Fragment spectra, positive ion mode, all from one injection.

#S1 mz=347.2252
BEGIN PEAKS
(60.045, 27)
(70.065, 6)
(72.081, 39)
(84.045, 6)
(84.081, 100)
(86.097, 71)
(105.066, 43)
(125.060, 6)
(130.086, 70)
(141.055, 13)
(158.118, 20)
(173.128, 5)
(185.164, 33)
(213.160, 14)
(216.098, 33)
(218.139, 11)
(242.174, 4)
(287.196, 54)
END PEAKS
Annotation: Fragments with one fitting formula: 86.097 C5H12N+, 84.081 C5H10N+, 84.045 C4H6NO+, 72.081 C4H10N+, 70.065 C4H8N+, 60.045 C2H6NO+. It comes off at 0.8 min.

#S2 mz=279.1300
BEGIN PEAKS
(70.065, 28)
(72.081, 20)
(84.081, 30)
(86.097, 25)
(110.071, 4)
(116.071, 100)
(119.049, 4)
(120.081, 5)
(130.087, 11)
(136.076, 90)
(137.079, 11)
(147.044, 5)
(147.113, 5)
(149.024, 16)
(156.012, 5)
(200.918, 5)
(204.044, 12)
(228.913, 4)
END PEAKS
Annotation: Fragments with one fitting formula: 116.071 C5H10NO2+, 86.097 C5H12N+, 84.081 C5H10N+, 72.081 C4H10N+, 70.065 C4H8N+. Candidate ion formulas, none certain: C9H19N4O6+ 0.14. It comes off at 0.8 min.

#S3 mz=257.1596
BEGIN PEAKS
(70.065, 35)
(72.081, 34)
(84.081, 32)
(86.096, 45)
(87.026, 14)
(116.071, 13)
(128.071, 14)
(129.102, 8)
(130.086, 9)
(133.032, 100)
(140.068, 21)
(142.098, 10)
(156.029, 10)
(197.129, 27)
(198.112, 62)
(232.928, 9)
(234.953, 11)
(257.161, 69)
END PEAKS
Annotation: C11H21N4O3+; most likely C11H20N4O3 as [M+H]+. No structure assigned. Likely class: Carboxylic acids and derivatives. Estimated probability 0.95. It comes off at 0.9 min.
Chance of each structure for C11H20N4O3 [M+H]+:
- N=C(N)NCCCCC(=O)N1CCCC1C(=O)O (in silico) (0.12)
- other (0.88)

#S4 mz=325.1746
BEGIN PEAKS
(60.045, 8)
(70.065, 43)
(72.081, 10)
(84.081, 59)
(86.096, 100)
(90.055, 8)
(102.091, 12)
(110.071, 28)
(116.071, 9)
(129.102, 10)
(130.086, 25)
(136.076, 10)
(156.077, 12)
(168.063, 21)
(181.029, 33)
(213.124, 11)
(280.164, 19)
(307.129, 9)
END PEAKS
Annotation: Best ion formula, uncertain: C16H25N2O5+. The call may need more than this one scan. Estimated probability 0.54. It comes off at 0.9 min.

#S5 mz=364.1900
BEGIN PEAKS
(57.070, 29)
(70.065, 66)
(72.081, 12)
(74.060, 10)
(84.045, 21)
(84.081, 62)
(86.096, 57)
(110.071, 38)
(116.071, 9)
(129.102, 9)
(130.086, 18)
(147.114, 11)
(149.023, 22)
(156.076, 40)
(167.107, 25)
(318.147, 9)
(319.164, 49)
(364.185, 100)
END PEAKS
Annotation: Mass differences fit C2H6O to 318.147. Fragments with one fitting formula: 116.071 C5H10NO2+, 86.096 C5H12N+, 84.081 C5H10N+, 84.045 C4H6NO+, 74.060 C3H8NO+, 72.081 C4H10N+, 70.065 C4H8N+, 57.070 C4H9+. Candidate ion formulas, none certain: C15H30N3O5S+ 0.09. It comes off at 1.0 min.

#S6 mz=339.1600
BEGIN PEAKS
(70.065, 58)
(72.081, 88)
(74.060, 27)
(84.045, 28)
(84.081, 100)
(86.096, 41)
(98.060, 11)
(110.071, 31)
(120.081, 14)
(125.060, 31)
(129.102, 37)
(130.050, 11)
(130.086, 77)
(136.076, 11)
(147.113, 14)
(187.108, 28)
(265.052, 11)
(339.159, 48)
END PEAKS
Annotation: Fragments with one fitting formula: 130.050 C5H8NO3+, 120.081 C8H10N+, 86.096 C5H12N+, 84.081 C5H10N+, 84.045 C4H6NO+, 74.060 C3H8NO+, 72.081 C4H10N+, 70.065 C4H8N+. It comes off at 1.0 min.

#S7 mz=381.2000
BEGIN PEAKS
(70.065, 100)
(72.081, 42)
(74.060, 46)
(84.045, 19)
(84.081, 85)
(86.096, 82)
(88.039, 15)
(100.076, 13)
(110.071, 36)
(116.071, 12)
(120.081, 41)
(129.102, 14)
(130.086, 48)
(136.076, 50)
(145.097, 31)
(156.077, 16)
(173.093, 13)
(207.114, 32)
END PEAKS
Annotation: Fragments with one fitting formula: 145.097 C6H13N2O2+, 120.081 C8H10N+, 86.096 C5H12N+, 84.081 C5H10N+, 84.045 C4H6NO+, 74.060 C3H8NO+, 72.081 C4H10N+, 70.065 C4H8N+. It comes off at 1.0 min.

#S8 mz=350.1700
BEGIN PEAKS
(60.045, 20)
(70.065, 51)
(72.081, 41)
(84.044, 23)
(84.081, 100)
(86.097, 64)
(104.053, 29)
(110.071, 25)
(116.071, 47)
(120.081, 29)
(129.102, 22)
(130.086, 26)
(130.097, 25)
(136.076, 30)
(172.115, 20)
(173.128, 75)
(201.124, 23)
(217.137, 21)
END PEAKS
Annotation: Best ion formula, uncertain: C15H25N3NaO5+. This ion alone may not settle the call. Estimated probability 0.59. It comes off at 1.1 min.

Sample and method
Source: Mus musculus
Acquired on: Q Exactive
Preparation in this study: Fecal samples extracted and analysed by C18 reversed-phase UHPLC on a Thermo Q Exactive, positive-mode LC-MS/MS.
Material: feces
Strain: C57BL/6N
Medium: regular chow diet
Time: before sleep disruption
Method: C18 RP UHPLC, Q Exactive, positive mode
Treatment: control (no sleep disruption)
Latitude and longitude as deposited: 42.06 N, 87.67 W
Study: ONR MouseStudy
